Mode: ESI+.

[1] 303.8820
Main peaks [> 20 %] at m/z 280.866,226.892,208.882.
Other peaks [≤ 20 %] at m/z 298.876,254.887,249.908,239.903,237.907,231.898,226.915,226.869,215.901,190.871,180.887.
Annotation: Reads as inorganic or metal-containing ion. Eluted at 1.7 min.

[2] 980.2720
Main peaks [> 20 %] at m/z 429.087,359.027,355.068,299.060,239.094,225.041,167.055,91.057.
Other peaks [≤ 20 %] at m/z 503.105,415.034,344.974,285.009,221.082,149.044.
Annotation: Reads as siloxane background ion. Eluted at 6.4 min.

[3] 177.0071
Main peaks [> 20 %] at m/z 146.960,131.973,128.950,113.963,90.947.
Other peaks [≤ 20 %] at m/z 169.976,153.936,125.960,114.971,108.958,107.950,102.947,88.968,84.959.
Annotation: Reads as inorganic or metal-containing ion. Eluted at 0.7 min.

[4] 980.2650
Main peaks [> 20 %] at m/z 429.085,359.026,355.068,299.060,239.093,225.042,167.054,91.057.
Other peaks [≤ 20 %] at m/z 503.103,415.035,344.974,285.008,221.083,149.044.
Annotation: Reads as siloxane background ion. Eluted at 6.7 min.

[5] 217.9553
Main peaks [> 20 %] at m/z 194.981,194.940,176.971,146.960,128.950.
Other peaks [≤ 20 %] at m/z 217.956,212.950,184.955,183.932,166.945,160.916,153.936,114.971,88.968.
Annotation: Reads as inorganic or metal-containing ion. Eluted at 2.1 min.

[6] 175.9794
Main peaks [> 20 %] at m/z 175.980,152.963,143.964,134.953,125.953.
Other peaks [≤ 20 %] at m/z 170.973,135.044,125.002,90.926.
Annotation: Reads as inorganic or metal-containing ion. Eluted at 5.4 min.

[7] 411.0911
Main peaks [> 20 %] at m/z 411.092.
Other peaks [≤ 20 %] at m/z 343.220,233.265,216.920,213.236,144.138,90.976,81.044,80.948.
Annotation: Not annotated. Eluted at 5.9 min.

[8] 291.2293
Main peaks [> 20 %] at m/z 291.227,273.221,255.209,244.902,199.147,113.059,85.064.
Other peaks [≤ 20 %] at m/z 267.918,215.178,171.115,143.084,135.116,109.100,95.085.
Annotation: Ion C19H31O2+, likely [M+H]+ of C19H30O2; structure open. Eluted at 6.1 min.
Assigned peaks: 291.227 C19H31O2+ (precursor) | 255.209 C19H27+ (2 H2O lost) | 215.178 C16H23+ (C3H8O2 lost) | 143.084 C11H11+ (C8H20O2 lost) | 135.116 C10H15+ (C9H16O2 lost) | 113.059 C6H9O2+ (C13H22 lost) | 109.100 C8H13+ (C11H18O2 lost) | 95.085 C7H11+ (C12H20O2 lost) | 85.064 C5H9O+

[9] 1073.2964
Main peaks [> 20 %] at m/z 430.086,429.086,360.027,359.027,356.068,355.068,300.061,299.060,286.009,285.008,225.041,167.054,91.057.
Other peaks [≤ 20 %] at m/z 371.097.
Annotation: Reads as siloxane background ion. Eluted at 6.9 min.

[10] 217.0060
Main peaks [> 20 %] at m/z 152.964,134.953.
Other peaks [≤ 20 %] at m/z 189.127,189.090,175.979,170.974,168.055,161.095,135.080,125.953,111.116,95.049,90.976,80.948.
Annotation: Reads as inorganic or metal-containing ion. Eluted at 5.6 min.

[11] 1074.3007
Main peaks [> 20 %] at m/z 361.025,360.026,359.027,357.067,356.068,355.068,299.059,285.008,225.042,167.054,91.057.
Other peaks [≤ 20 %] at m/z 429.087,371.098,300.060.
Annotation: Reads as siloxane background ion. Eluted at 6.8 min.

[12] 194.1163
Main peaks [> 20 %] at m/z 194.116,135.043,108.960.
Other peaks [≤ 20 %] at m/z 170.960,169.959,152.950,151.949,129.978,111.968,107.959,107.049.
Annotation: The ion is C11H16NO2+. Eluted at 5.1 min.

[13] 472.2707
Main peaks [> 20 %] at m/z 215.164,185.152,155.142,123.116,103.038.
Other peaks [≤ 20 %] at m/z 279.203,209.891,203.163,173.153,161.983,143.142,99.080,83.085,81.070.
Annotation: Ion C20H42NO11+, likely [M+NH4]+ of C20H38O11; structure open. Eluted at 6.1 min.
Assigned peaks: 203.163 C11H23O3+ | 185.152 C11H21O2+ | 173.153 C10H21O2+ | 155.142 C10H19O+ | 143.142 C9H19O+ | 123.116 C9H15+ | 103.038 C4H7O3+ | 99.080 C6H11O+ | 83.085 C6H11+ | 81.070 C6H9+

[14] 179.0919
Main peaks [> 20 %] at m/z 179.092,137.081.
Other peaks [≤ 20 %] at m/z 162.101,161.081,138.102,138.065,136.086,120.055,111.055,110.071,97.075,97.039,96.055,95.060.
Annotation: Ion C8H11N4O+, likely [M+H]+ of C8H10N4O; structure open. Eluted at 6.2 min.
Candidates for C8H10N4O [M+H]+, with the chance of each: 11% CC(=O)Nc1c(C#N)c(C)nn1C (in silico) | 89% none of these
Assigned peaks: 179.092 C8H11N4O+ (precursor) | 138.065 C6H8N3O+ (C2H3N lost) | 137.081 C6H9N4+ (C2H2O lost) | 120.055 C6H6N3+ (C2H5NO lost) | 97.039 C4H5N2O+ (C4H6N2 lost) | 96.055 C4H6N3+ (C4H5NO lost) | 95.060 C5H7N2+ (C3H4N2O lost)

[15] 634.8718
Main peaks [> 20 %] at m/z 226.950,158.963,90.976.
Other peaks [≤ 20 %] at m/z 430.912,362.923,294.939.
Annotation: Reads as inorganic or metal-containing ion. Eluted at 6.7 min.

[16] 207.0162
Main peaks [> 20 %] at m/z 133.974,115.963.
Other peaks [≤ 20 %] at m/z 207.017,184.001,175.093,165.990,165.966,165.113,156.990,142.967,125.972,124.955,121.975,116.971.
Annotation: Reads as inorganic or metal-containing ion. A better scan would help confirm this. Eluted at 5.5 min.

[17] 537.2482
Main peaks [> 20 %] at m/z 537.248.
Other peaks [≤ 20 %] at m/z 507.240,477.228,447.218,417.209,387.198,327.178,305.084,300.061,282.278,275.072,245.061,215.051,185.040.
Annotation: Ion formula probably C22H42NaO13+. Eluted at 5.9 min.

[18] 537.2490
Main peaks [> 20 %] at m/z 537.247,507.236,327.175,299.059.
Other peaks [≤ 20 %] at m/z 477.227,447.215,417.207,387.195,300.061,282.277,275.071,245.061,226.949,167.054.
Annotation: Ion formula probably C22H42NaO13+. Eluted at 6.9 min.

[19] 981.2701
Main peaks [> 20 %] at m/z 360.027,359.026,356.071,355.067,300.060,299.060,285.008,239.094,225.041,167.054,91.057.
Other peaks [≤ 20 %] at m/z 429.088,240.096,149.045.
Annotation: Reads as siloxane background ion. Eluted at 6.9 min.

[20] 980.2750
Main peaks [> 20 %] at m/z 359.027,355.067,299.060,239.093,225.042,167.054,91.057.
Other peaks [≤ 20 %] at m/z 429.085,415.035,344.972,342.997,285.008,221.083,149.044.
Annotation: Reads as siloxane background ion. Eluted at 7.0 min.

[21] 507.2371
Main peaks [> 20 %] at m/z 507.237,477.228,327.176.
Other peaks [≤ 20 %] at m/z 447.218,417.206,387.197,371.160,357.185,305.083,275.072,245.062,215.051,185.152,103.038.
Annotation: Ion formula probably C21H40NaO12+. Another ion of the same compound would help confirm this. Eluted at 5.9 min.
Assigned peaks: 507.237 C21H40NaO12+ (precursor) | 477.228 C20H38NaO11+ (CH2O lost) | 447.218 C19H36NaO10+ (C2H4O2 lost) | 417.206 C18H34NaO9+ (C3H6O3 lost) | 387.197 C17H32NaO8+ (C4H8O4 lost) | 327.176 C15H28NaO6+ (C6H12O6 lost) | 305.083 C10H18NaO9+ | 275.072 C9H16NaO8+ | 245.062 C8H14NaO7+ | 215.051 C7H12NaO6+ | 185.152 C11H21O2+ | 103.038 C4H7O3+

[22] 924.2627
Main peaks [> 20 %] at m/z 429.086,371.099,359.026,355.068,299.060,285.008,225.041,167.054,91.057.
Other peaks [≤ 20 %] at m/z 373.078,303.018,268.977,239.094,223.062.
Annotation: Reads as siloxane background ion. Eluted at 6.2 min.

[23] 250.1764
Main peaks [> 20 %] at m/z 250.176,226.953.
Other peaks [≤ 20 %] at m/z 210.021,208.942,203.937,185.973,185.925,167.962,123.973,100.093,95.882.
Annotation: Reads as inorganic or metal-containing ion. Eluted at 5.0 min.

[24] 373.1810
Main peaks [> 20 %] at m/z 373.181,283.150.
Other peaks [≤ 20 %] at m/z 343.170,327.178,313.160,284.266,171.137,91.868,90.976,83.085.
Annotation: Ion C16H30NaO8+, likely [M+Na]+ of C16H30O8; structure open. Eluted at 5.8 min.
Assigned peaks: 373.181 C16H30NaO8+ (precursor) | 343.170 C15H28NaO7+ (CH2O lost) | 313.160 C14H26NaO6+ (C2H4O2 lost) | 283.150 C13H24NaO5+ (C3H6O3 lost) | 171.137 C10H19O2+ | 83.085 C6H11+

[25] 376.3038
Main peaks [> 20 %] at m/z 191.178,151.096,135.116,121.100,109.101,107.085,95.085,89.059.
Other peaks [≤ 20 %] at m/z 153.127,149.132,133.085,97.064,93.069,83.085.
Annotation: Ion C20H42NO5+, likely [M+NH4]+ of C20H38O5; structure open. Eluted at 5.6 min.
Assigned peaks: 191.178 C14H23+ (C6H19NO5 lost) | 153.127 C10H17O+ | 151.096 C6H15O4+ | 149.132 C11H17+ | 135.116 C10H15+ | 121.100 C9H13+ | 109.101 C8H13+ | 107.085 C8H11+ | 97.064 C6H9O+ | 95.085 C7H11+ | 93.069 C7H9+ | 83.085 C6H11+

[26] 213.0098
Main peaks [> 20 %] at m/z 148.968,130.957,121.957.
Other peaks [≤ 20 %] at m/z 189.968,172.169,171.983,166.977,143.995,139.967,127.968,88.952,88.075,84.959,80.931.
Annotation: Reads as inorganic or metal-containing ion. Eluted at 4.9 min.

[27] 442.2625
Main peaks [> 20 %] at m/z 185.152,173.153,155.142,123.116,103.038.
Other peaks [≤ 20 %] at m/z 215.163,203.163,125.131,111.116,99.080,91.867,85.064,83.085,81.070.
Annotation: Ion C19H40NO10+, likely [M+NH4]+ of C19H36O10; structure open. Eluted at 6.4 min.
Assigned peaks: 215.163 C12H23O3+ | 203.163 C11H23O3+ | 185.152 C11H21O2+ | 173.153 C10H21O2+ | 155.142 C10H19O+ | 125.131 C9H17+ | 123.116 C9H15+ | 103.038 C4H7O3+ | 99.080 C6H11O+ | 85.064 C5H9O+ | 83.085 C6H11+ | 81.070 C6H9+

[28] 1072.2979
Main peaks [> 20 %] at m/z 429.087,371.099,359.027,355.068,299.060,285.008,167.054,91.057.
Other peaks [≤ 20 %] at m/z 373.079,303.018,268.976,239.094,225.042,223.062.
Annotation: Reads as siloxane background ion. Eluted at 6.8 min.

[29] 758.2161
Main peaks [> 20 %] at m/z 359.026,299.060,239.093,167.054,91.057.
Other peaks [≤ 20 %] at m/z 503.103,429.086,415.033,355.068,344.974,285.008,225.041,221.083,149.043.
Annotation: Reads as siloxane background ion. Eluted at 6.6 min.

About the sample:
MS platform: Q Exactive
Run type: blank
Study: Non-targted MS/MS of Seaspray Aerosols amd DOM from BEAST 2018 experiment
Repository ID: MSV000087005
